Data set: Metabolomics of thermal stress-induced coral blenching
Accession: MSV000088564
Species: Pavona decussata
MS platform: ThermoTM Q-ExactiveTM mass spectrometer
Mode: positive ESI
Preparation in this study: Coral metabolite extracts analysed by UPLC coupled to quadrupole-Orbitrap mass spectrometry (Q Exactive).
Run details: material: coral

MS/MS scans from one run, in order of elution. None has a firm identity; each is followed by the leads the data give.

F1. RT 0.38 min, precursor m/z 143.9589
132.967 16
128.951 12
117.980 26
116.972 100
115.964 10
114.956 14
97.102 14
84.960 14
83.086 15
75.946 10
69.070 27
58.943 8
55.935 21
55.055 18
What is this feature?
Likely inorganic or metal-containing ion. (p = 0.80)

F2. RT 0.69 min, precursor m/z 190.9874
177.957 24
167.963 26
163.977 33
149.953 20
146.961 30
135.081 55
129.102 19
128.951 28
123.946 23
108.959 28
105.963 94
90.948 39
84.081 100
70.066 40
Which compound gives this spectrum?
Likely inorganic or metal-containing ion. (p = 0.80)

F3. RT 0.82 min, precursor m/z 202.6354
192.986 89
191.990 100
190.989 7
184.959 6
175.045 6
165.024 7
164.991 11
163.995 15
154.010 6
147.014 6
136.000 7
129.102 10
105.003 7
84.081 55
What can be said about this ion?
Unassigned.

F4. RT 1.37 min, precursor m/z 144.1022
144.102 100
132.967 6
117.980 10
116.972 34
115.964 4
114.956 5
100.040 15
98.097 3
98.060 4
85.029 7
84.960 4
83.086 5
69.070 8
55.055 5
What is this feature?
Tentative composition C7H14NO2+.

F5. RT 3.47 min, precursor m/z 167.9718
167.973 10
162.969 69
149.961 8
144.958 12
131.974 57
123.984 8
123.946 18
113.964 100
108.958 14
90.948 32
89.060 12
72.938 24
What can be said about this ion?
Likely inorganic or metal-containing ion. (p = 0.65)

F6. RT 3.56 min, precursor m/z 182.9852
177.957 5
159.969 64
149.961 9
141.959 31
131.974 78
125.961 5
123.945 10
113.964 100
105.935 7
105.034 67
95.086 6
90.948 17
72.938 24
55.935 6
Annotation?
Likely inorganic or metal-containing ion. (p = 0.80)

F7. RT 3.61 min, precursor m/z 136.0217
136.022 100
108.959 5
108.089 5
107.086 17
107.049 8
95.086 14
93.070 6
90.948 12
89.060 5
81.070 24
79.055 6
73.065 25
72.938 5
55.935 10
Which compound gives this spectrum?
Not annotated.

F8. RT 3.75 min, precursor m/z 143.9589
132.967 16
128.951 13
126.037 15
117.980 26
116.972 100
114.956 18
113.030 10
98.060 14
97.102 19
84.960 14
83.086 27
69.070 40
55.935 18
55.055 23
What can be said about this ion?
Likely inorganic or metal-containing ion. (p = 0.80)

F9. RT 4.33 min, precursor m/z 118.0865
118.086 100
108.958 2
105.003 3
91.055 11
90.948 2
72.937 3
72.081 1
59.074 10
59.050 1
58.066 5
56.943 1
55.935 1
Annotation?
Ion formula C5H12NO2+; adduct and structure open.

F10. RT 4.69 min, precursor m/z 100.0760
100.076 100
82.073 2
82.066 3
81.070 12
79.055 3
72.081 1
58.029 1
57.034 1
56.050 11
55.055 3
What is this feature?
Ion C5H10NO+, likely [M+H]+ of C5H9NO; structure open. (p = 0.81).
Peak formulas, by exact mass: 100.076 = C5H10NO+ precursor; 82.066 = C5H8N+ (H2O lost); 72.081 = C4H10N+ (CO lost); 58.029 = C2H4NO+ (C3H6 lost); 57.034 = C3H5O+ (C2H5N lost); 56.050 = C3H6N+ (C2H4O lost); 55.055 = C4H7+ (CH3NO lost)

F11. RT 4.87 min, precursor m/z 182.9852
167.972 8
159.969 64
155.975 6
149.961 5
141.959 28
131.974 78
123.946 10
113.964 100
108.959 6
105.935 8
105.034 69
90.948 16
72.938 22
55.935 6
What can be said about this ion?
Likely inorganic or metal-containing ion. (p = 0.80)

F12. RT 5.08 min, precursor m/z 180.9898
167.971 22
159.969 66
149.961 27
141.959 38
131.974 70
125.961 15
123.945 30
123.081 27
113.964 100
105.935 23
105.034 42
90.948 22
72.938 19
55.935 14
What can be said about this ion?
Likely inorganic or metal-containing ion. (p = 0.80)

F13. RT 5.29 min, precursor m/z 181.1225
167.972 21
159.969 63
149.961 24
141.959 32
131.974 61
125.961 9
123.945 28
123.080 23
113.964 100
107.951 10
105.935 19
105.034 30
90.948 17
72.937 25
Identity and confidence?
Tentative composition C11H17O2+. This spectrum alone may not be enough to confirm it. Much of the strong signal is not assigned to this ion.

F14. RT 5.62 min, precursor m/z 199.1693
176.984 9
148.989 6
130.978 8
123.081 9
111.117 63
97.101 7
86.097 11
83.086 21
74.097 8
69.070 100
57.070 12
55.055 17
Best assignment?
Low-mass fragments fit 111.117 C8H15+, 97.101 C7H13+, 83.086 C6H11+, 69.070 C5H9+, 57.070 C4H9+, 55.055 C4H7+.

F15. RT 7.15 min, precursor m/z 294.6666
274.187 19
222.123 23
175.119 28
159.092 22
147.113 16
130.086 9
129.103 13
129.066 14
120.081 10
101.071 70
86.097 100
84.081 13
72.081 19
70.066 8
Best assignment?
Low-mass fragments fit 86.097 C5H12N+, 84.081 C5H10N+, 72.081 C4H10N+, 70.066 C4H8N+. Commonly read as 86.097 (leucine or isoleucine immonium), though other structures fit.

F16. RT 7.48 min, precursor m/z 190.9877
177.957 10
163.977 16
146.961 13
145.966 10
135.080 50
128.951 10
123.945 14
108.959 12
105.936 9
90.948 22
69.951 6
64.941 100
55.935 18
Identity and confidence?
Likely inorganic or metal-containing ion. (p = 0.65)

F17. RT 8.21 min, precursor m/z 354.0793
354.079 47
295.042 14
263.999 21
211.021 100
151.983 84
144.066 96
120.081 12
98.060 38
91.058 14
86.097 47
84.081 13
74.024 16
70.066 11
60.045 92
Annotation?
Low-mass fragments fit 144.066 C6H10NO3+, 120.081 C8H10N+, 98.060 C5H8NO+, 86.097 C5H12N+, 84.081 C5H10N+, 74.024 C2H4NO2+, 70.066 C4H8N+, 60.045 C2H6NO+. Commonly read as 86.097 (leucine or isoleucine immonium), though other structures fit. Formula candidates: C11H20N3O6S2+ (92% of fragment height).

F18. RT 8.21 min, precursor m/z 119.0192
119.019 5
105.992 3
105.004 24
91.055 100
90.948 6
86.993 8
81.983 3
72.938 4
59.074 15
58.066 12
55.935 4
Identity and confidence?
Likely magnesium adduct ion: MgC2H7O4+. (p = 0.75)

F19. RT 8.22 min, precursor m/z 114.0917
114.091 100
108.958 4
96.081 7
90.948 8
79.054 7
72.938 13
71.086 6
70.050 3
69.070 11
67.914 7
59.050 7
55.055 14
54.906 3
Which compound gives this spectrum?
Ion C6H12NO+, likely [M+H]+ of C6H11NO; structure open. (p = 0.80).
Peak formulas, by exact mass: 114.091 = C6H12NO+ precursor; 96.081 = C6H10N+ (H2O lost); 79.054 = C6H7+ (H2O + NH3 lost); 71.086 = C5H11+ (HNCO lost); 69.070 = C5H9+ (CH3NO lost); 59.050 = C3H7O+ (C3H5N lost); 55.055 = C4H7+ (C2H5NO lost)
Structure candidates for C6H11NO [M+H]+, most likely first: Caprolactam, OC1=NCCCCC1, p=19%; none of these, p=81%

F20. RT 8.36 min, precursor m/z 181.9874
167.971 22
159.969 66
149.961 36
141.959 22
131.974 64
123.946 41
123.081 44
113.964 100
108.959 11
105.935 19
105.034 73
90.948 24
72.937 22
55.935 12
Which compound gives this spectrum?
Likely inorganic or metal-containing ion. (p = 0.80)

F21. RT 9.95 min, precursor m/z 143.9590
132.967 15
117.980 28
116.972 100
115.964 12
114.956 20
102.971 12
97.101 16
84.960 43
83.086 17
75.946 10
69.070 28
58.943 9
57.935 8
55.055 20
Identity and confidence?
Likely inorganic or metal-containing ion. (p = 0.80)

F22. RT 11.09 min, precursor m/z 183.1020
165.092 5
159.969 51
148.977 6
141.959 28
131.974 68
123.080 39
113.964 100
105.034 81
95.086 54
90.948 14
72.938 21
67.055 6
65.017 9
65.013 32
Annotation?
Ion formula C10H15O3+; adduct and structure open. Much of the strong signal is not assigned to this ion.

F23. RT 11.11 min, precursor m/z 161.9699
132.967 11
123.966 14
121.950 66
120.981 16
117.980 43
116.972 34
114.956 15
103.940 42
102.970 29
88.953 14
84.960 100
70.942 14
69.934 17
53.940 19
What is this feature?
Likely inorganic or metal-containing ion. (p = 0.80)

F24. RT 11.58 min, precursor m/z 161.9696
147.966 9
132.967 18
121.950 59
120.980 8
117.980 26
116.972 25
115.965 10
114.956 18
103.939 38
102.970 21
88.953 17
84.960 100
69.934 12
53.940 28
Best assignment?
Likely inorganic or metal-containing ion. (p = 0.80)

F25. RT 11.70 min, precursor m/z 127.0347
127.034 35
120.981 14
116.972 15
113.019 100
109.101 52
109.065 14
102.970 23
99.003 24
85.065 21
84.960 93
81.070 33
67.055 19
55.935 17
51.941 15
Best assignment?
Neutral losses: C2H4 to 99.003. Low-mass fragments fit 67.055 C5H7+.

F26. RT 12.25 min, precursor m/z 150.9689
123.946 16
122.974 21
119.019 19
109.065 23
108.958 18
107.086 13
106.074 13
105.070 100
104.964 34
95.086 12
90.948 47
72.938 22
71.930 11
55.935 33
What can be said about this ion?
Likely inorganic or metal-containing ion. (p = 0.80)

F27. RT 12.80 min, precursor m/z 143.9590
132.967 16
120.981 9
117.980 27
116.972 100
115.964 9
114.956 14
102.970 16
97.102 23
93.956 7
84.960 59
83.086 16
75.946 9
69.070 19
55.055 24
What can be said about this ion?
Likely inorganic or metal-containing ion. (p = 0.80)

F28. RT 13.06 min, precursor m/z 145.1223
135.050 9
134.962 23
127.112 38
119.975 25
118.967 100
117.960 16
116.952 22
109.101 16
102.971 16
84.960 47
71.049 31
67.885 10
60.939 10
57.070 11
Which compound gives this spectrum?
Ion C8H17O2+, likely [M+H]+ of C8H16O2; structure open. Much of the strong signal is not assigned to this ion.

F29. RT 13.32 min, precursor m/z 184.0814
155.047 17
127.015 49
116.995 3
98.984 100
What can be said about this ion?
Best structure, with high confidence: Triethyl phosphate, CCOP(=O)(OCC)OCC (C6H15O4P, [M+H]+). Class: Organic phosphoric acids and derivatives. What was isolated is the M+1 isotope of that ion. (p = 0.91)
